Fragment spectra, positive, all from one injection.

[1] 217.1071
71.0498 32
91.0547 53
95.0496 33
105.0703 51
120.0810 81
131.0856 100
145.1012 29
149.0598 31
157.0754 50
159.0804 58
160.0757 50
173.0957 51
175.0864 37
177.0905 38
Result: Losses from the precursor: C6H10O4 to 71.0498. Fragments with one fitting formula: 120.0810 C8H10N+, 95.0496 C6H7O+, 71.0498 C4H7O+. Possible markers: 120.0810 (phenylalanine immonium). Elutes at 538 s.

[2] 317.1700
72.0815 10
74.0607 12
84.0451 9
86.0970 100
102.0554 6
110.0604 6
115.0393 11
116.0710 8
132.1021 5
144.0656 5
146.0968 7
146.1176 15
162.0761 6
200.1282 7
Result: Ion formula probably C14H25N2O6+. This scan alone may not settle the call. (p = 0.58). Elutes at 540 s.
Peak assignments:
72.0815 C4H10N+
74.0607 C3H8NO+
84.0451 C4H6NO+
86.0970 C5H12N+
102.0554 C4H8NO2+
110.0604 C6H8NO+
115.0393 C5H7O3+
116.0710 C5H10NO2+
132.1021 C6H14NO2+
144.0656 C6H10NO3+
146.0968 C10H12N+
146.1176 C7H16NO2+
162.0761 C6H12NO4+
200.1282 C10H18NO3+

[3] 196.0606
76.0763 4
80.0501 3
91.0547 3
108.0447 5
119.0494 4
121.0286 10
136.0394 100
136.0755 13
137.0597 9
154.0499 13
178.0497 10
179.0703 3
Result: Tentatively N-Acetyl Mesalazine, CC(=O)Nc1ccc(O)c(C(=O)O)c1 or a related isomer (C9H9NO4, [M+H]+). Likely class: Benzene and substituted derivatives. (p = 0.60). Elutes at 543 s.
Peak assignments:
108.0447 C6H6NO+
121.0286 C7H5O2+
136.0394 C7H6NO2+
137.0597 C8H9O2+
154.0499 C7H8NO3+
178.0497 C9H8NO3+
Possible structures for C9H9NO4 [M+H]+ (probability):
4-acetamidosalicylic acid, CC(=O)Nc1ccc(C(=O)O)c(O)c1 9%
N-Acetyl Mesalazine, CC(=O)Nc1ccc(O)c(C(=O)O)c1 7%
3-Acetamido-4-hydroxybenzoic acid, CC(=O)Nc1cc(C(=O)O)ccc1O 3%
none of these 81%

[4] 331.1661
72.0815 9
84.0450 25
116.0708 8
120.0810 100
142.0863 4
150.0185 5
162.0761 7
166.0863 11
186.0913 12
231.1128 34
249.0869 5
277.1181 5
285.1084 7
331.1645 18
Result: Ion formula probably C18H23N2O4+. Likely class: Carboxylic acids and derivatives. (p = 0.81). Elutes at 543 s.
Peak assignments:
72.0815 C4H10N+
84.0450 C4H6NO+
116.0708 C5H10NO2+
120.0810 C8H10N+
142.0863 C7H12NO2+
150.0185 C7H4NO3+
162.0761 C6H12NO4+
166.0863 C9H12NO2+
186.0913 C12H12NO+
231.1128 C13H15N2O2+
249.0869 C12H13N2O4+
277.1181 C14H17N2O4+
331.1645 C18H23N2O4+ precursor

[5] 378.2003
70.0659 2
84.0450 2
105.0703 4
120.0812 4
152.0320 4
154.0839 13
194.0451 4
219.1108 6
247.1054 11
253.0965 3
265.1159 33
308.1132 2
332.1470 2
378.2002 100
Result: Ion formula probably C17H29N3NaO5+. (p = 0.81). Elutes at 546 s.
Peak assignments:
70.0659 C4H8N+
84.0450 C4H6NO+
105.0703 C8H9+
120.0812 C8H10N+
152.0320 C5H7NNaO3+
154.0839 C6H13NNaO2+
194.0451 C9H8NO4+
219.1108 C10H16N2NaO2+
247.1054 C11H16N2NaO3+
265.1159 C11H18N2NaO4+
332.1470 C16H23NNaO5+
378.2002 C17H29N3NaO5+ precursor

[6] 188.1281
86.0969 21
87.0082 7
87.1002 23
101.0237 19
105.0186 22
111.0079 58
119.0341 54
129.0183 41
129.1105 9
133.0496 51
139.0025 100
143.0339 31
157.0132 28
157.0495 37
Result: Ion C9H18NO3+, likely [M+H]+ of C9H17NO3; structure open. Much of the strong signal is not assigned to this ion. Elutes at 554 s.

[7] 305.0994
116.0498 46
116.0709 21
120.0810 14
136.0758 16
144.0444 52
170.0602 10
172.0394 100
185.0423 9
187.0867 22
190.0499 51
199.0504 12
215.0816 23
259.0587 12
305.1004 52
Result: Losses from the precursor: C2H6O to 259.0587. Fragments with one fitting formula: 136.0758 C8H10NO+, 120.0810 C8H10N+, 116.0709 C5H10NO2+, 116.0498 C8H6N+. Possible markers: 136.0758 (tyrosine immonium). Elutes at 554 s.

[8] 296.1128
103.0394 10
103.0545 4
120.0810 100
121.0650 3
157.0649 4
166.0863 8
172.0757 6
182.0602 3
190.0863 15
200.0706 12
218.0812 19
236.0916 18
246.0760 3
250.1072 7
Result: Ion C14H18NO6+, likely [M+H]+ of C14H17NO6; structure open. Likely class: Carboxylic acids and derivatives. This scan alone may not settle the call. (p = 0.86). Elutes at 555 s.
Peak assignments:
103.0394 C4H7O3+
120.0810 C8H10N+
166.0863 C9H12NO2+
172.0757 C11H10NO+
190.0863 C11H12NO2+
200.0706 C12H10NO2+
218.0812 C12H12NO3+
236.0916 C12H14NO4+
250.1072 C13H16NO4+

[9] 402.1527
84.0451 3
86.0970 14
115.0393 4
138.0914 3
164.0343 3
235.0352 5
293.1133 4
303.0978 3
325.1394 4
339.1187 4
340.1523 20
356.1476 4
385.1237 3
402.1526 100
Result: Ion formula probably C19H25NNaO7+. (p = 0.58). Elutes at 558 s.
Peak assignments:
84.0451 C4H6NO+
86.0970 C5H12N+
115.0393 C5H7O3+
138.0914 C8H12NO+
164.0343 C8H6NO3+
340.1523 C18H23NNaO4+
356.1476 C18H23NNaO5+
402.1526 C19H25NNaO7+ precursor

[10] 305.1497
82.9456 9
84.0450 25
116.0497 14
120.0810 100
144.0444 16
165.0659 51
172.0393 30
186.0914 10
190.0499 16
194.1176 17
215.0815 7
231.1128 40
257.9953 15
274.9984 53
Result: Ion C16H21N2O4+, likely [M+H]+ of C16H20N2O4; structure open. (p = 0.81). Elutes at 559 s.
Peak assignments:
84.0450 C4H6NO+
116.0497 C8H6N+
120.0810 C8H10N+
144.0444 C9H6NO+
165.0659 C8H9N2O2+
172.0393 C10H6NO2+
186.0914 C12H12NO+
190.0499 C10H8NO3+
194.1176 C11H16NO2+
215.0815 C12H11N2O2+
231.1128 C13H15N2O2+

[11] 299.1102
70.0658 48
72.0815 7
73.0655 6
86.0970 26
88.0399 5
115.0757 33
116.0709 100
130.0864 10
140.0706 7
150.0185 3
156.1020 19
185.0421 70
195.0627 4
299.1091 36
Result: Fragments with one fitting formula: 156.1020 C8H14NO2+, 140.0706 C7H10NO2+, 130.0864 C6H12NO2+, 116.0709 C5H10NO2+, 115.0757 C6H11O2+, 86.0970 C5H12N+, 73.0655 C4H9O+, 72.0815 C4H10N+, 70.0658 C4H8N+. Possible markers: 86.0970 (leucine or isoleucine immonium), 70.0658 (proline immonium). Elutes at 560 s.

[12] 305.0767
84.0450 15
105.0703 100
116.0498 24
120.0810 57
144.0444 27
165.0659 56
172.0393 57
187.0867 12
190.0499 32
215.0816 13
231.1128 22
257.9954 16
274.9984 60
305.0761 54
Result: Ion formula probably C14H13N2O6+. Likely class: Carboxylic acids and derivatives. (p = 0.89). Elutes at 562 s.
Peak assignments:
84.0450 C4H6NO+
105.0703 C8H9+
116.0498 C8H6N+
120.0810 C8H10N+
144.0444 C9H6NO+
165.0659 C8H9N2O2+
172.0393 C10H6NO2+
187.0867 C11H11N2O+
190.0499 C10H8NO3+
215.0816 C12H11N2O2+
305.0761 C14H13N2O6+ precursor
Possible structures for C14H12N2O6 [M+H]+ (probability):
2-(2-oxo-1,2-dihydroquinoline-4-carboxamido)succinic acid, O=C(O)CC(NC(=O)c1cc(O)nc2ccccc12)C(=O)O 38%
O=C(O)C=CC(=O)Nc1cccc(NC(=O)C=CC(=O)O)c1 11%
none of these 51%

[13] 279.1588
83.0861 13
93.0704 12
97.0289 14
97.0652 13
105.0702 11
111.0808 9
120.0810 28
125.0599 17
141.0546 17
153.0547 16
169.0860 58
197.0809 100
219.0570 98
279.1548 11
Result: Fragments with one fitting formula: 153.0547 C8H9O3+, 141.0546 C7H9O3+, 125.0599 C7H9O2+, 120.0810 C8H10N+, 111.0808 C7H11O+, 105.0702 C8H9+, 97.0652 C6H9O+, 97.0289 C5H5O2+, 93.0704 C7H9+, 83.0861 C6H11+. Possible markers: 120.0810 (phenylalanine immonium). Elutes at 565 s.

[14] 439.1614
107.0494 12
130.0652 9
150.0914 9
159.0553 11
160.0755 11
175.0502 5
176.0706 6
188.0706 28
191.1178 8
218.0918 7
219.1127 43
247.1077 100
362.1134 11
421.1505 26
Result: Tentatively O-thaxtomin A, CN1C(=O)C(O)(Cc2ccccc2O)N(C)C(=O)C1Cc1c[nH]c2cccc([N+](=O)[O-])c12 or a related isomer (C22H22N4O6, [M+H]+). Likely class: Carboxylic acids and derivatives. (p = 0.51). Elutes at 566 s.
Peak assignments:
107.0494 C7H7O+
130.0652 C9H8N+
150.0914 C9H12NO+
159.0553 C9H7N2O+
160.0755 C10H10NO+
175.0502 C9H7N2O2+
176.0706 C10H10NO2+
188.0706 C11H10NO2+
191.1178 C11H15N2O+
219.1127 C12H15N2O2+
247.1077 C13H15N2O3+
362.1134 C20H16N3O4+
421.1505 C22H21N4O5+

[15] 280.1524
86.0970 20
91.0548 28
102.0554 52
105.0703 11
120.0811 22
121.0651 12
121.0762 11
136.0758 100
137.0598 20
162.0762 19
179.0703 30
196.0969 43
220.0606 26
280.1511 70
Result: Fragments with one fitting formula: 121.0762 C7H9N2+, 102.0554 C4H8NO2+, 86.0970 C5H12N+. Possible markers: 86.0970 (leucine or isoleucine immonium). Formula candidates: C13H23NNaO4+, score 0.08. Elutes at 571 s.

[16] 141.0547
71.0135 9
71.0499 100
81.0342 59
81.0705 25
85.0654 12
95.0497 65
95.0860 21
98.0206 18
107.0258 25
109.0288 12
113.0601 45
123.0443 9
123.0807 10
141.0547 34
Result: Ion C7H9O3+, likely [M+H]+ of C7H8O3; structure open. (p = 0.77). Elutes at 571 s.
Peak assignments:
71.0135 C3H3O2+
71.0499 C4H7O+
81.0342 C5H5O+
85.0654 C5H9O+
95.0497 C6H7O+
109.0288 C6H5O2+
113.0601 C6H9O2+
123.0443 C7H7O2+
141.0547 C7H9O3+ precursor

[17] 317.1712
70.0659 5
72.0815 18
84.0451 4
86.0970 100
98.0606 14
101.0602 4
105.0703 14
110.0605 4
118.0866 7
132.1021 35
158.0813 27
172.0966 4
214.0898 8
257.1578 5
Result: Ion C14H25N2O6+, likely [M+H]+ of C14H24N2O6; structure open. Likely class: Carboxylic acids and derivatives. (p = 0.73). Elutes at 572 s.
Peak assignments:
70.0659 C4H8N+
72.0815 C4H10N+
86.0970 C5H12N+
98.0606 C5H8NO+
101.0602 C5H9O2+
105.0703 C8H9+
118.0866 C5H12NO2+
132.1021 C6H14NO2+
158.0813 C7H12NO3+
Possible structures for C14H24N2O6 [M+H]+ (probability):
CC(C)CC(NC(=O)C(=O)NC(CC(C)C)C(=O)O)C(=O)O 12%
none of these 88%

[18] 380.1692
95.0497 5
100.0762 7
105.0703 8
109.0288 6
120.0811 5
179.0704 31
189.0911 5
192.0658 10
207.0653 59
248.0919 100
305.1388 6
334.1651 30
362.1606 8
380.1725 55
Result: Ion C19H26NO7+, likely [M+H]+ of C19H25NO7; structure open. (p = 0.79). Elutes at 572 s.
Peak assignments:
95.0497 C6H7O+
100.0762 C5H10NO+
105.0703 C8H9+
109.0288 C6H5O2+
120.0811 C8H10N+
179.0704 C10H11O3+
189.0911 C12H13O2+
192.0658 C10H10NO3+
207.0653 C11H11O4+
248.0919 C13H14NO4+
305.1388 C17H21O5+
334.1651 C18H24NO5+
362.1606 C19H24NO6+
380.1725 C19H26NO7+ precursor

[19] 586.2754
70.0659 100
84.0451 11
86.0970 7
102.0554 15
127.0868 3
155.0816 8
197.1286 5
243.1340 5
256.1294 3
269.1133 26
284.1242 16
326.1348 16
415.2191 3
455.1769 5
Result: Fragments with one fitting formula: 155.0816 C7H11N2O2+, 102.0554 C4H8NO2+, 86.0970 C5H12N+, 84.0451 C4H6NO+. Elutes at 573 s.

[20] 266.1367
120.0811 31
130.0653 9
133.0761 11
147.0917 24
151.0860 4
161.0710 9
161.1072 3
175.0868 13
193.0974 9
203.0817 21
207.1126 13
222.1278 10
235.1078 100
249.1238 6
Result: Fragments with one fitting formula: 147.0917 C9H11N2+, 133.0761 C8H9N2+. Elutes at 573 s.

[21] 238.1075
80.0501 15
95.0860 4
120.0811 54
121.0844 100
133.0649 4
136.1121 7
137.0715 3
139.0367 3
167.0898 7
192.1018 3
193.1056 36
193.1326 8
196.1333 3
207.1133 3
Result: Ion C12H16NO4+, likely [M+H]+ of C12H15NO4; structure open. Elutes at 576 s.

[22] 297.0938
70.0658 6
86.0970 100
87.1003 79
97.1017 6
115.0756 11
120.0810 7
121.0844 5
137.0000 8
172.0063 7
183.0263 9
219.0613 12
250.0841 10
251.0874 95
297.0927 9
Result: The ion is C10H21N2O4S2+. This scan alone may not settle the call. Elutes at 577 s.

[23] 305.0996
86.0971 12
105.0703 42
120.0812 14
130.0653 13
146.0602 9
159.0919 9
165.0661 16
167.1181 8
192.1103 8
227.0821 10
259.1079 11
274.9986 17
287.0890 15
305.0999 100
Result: Losses from the precursor: H2O to 287.0890. Fragments with one fitting formula: 167.1181 C9H15N2O+, 159.0919 C10H11N2+, 130.0653 C9H8N+, 120.0812 C8H10N+, 105.0703 C8H9+, 86.0971 C5H12N+. Possible markers: 159.0919 (tryptophan immonium), 130.0653 (indole methylene), 120.0812 (phenylalanine immonium). Elutes at 578 s.

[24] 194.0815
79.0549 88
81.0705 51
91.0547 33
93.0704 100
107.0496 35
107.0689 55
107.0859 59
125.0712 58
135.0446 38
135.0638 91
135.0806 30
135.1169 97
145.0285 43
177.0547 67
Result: Ion formula probably C10H12NO3+. (p = 0.65). Elutes at 578 s.
Peak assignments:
79.0549 C6H7+
81.0705 C6H9+
91.0547 C7H7+
93.0704 C7H9+
107.0496 C7H7O+
107.0859 C8H11+
135.0446 C8H7O2+
135.0806 C9H11O+
145.0285 C9H5O2+
177.0547 C10H9O3+

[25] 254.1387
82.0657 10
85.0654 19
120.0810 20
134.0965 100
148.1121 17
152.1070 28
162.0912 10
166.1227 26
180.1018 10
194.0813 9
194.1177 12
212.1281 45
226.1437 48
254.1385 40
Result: Ion formula probably C13H20NO4+. (p = 0.77). Elutes at 579 s.
Peak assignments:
82.0657 C5H8N+
85.0654 C5H9O+
120.0810 C8H10N+
134.0965 C9H12N+
148.1121 C10H14N+
152.1070 C9H14NO+
162.0912 C10H12NO+
166.1227 C10H16NO+
180.1018 C10H14NO2+
194.0813 C10H12NO3+
194.1177 C11H16NO2+
212.1281 C11H18NO3+
226.1437 C12H20NO3+
254.1385 C13H20NO4+ precursor

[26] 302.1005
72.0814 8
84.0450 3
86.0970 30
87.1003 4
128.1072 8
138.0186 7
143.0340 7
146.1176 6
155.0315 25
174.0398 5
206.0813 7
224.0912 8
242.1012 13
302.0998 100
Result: Ion formula probably C14H17NNaO5+. (p = 0.60). Elutes at 580 s.
Peak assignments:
72.0814 C4H10N+
84.0450 C4H6NO+
86.0970 C5H12N+
128.1072 C7H14NO+
138.0186 C6H4NO3+
143.0340 C6H7O4+
155.0315 C5H8NaO4+
174.0398 C6H8NO5+
206.0813 C11H12NO3+
302.0998 C14H17NNaO5+ precursor

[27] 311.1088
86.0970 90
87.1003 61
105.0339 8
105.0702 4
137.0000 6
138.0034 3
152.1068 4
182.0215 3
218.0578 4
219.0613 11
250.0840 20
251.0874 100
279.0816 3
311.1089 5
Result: Losses from the precursor: C2H4O2 to 251.0874. Fragments with one fitting formula: 86.0970 C5H12N+. Possible markers: 86.0970 (leucine or isoleucine immonium). Elutes at 583 s.

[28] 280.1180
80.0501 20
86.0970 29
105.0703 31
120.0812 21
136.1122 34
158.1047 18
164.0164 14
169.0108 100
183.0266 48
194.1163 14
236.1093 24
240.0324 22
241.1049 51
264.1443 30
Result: Ion formula probably C14H18NO5+. Much of the strong signal is not assigned to this ion. Elutes at 583 s.

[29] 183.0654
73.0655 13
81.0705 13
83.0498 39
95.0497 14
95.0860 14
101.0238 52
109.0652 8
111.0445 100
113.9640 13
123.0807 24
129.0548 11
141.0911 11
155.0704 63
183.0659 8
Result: The ion is C9H11O4+. This scan alone may not settle the call. (p = 0.96). Elutes at 586 s.
Peak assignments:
81.0705 C6H9+
83.0498 C5H7O+
95.0497 C6H7O+
95.0860 C7H11+
101.0238 C4H5O3+
109.0652 C7H9O+
111.0445 C6H7O2+
129.0548 C6H9O3+
155.0704 C8H11O3+
183.0659 C9H11O4+ precursor

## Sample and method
Organism listed for the study: Streptomyces
Mass spectrometer: Q Exactive
Genotype: wild type
Extract: methanol
Study: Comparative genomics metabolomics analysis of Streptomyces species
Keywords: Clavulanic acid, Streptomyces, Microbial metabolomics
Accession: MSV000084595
